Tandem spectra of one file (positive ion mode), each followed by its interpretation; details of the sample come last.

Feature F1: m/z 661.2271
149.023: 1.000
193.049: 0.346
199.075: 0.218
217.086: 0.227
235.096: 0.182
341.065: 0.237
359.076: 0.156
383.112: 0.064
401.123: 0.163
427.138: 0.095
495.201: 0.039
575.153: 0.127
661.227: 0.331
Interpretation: Ion formula probably C36H37O12+. Retention 1008 s.
Ranked candidates for C36H36O12 [M+H]+: CC1(C)COC(=O)c2ccccc2C(=O)OCCOC(=O)c2ccccc2C(=O)OCC(C)(C)COC(=O)c2ccccc2C(=O)OC1 (in silico) 15% | other 85%
Fragment ions: 149.023 C8H5O3+ | 193.049 C10H9O4+ | 199.075 C13H11O2+ | 217.086 C13H13O3+ | 235.096 C13H15O4+ | 341.065 C18H13O7+ | 359.076 C18H15O8+ | 383.112 C21H19O7+ | 401.123 C21H21O8+ | 427.138 C23H23O8+ | 575.153 C31H27O11+ (loss of C5H10O) | 661.227 C36H37O12+ (precursor)

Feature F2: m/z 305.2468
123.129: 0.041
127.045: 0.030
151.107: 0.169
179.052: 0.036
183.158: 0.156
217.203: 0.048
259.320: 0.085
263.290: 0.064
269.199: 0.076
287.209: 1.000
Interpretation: The ion is C20H33O2+. A better scan would help confirm this. Much of the strong signal is not assigned to this ion. Retention 1017 s.

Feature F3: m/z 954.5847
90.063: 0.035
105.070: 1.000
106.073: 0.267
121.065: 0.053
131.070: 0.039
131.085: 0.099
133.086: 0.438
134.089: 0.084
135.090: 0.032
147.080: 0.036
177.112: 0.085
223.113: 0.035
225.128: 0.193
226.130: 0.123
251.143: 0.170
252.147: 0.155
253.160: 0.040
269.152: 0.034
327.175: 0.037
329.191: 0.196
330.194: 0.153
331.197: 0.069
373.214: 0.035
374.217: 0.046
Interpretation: Fragments with one fitting formula: 133.086 C6H13O3+, 131.085 C10H11+, 121.065 C8H9O+, 105.070 C8H9+. Often a marker: 133.086 (polyethylene glycol unit); isomers are possible. Retention 1019 s.

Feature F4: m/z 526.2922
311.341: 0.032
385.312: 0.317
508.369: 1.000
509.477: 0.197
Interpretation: The ion is C27H45NO7P+. A better scan would help confirm this. Much of the strong signal is not assigned to this ion. Retention 1033 s.

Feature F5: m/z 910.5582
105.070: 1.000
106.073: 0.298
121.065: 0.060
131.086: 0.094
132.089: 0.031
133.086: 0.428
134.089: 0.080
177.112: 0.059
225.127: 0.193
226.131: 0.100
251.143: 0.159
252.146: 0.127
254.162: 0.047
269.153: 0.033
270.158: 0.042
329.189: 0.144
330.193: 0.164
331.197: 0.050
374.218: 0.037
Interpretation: Fragments with one fitting formula: 133.086 C6H13O3+, 131.086 C10H11+, 121.065 C8H9O+, 105.070 C8H9+. Often a marker: 133.086 (polyethylene glycol unit); isomers are possible. Retention 1033 s.

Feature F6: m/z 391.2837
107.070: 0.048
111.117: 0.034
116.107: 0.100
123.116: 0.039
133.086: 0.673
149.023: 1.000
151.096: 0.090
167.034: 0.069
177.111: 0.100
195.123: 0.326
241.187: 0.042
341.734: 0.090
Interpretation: Ion formula probably C24H39O4+. Retention 1035 s.
Fragment ions: 107.070 C4H11O3+ | 149.023 C8H5O3+ | 151.096 C6H15O4+ | 167.034 C8H7O4+

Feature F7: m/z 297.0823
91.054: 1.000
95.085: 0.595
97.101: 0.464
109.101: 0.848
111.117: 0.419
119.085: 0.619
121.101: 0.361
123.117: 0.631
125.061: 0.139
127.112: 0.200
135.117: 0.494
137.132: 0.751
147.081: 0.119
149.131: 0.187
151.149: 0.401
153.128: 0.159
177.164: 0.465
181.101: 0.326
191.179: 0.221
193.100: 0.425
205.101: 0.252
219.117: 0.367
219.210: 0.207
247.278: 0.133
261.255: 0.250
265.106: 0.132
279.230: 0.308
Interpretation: Fragments with one fitting formula: 119.085 C9H11+, 95.085 C7H11+, 91.054 C7H7+. Often a marker: 91.054 (benzyl or tropylium); isomers are possible. Retention 1041 s.

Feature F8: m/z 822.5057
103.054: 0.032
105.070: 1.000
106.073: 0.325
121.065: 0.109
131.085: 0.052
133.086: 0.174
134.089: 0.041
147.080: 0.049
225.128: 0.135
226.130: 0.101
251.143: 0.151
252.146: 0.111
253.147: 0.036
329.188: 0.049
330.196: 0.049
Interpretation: Fragments with one fitting formula: 133.086 C6H13O3+, 131.085 C10H11+, 121.065 C8H9O+, 105.070 C8H9+. Often a marker: 133.086 (polyethylene glycol unit); isomers are possible. Retention 1061 s.

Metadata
Organism: Homo sapiens
Acquired on: LTQ Orbitrap Velos
Study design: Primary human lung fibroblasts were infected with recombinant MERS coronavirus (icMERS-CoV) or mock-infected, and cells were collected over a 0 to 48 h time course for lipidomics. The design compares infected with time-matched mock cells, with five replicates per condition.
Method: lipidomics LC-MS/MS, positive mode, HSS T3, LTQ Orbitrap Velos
Treatment: mock infection (no virus)
Material: primary lung fibroblasts
Time: 48 h
Study: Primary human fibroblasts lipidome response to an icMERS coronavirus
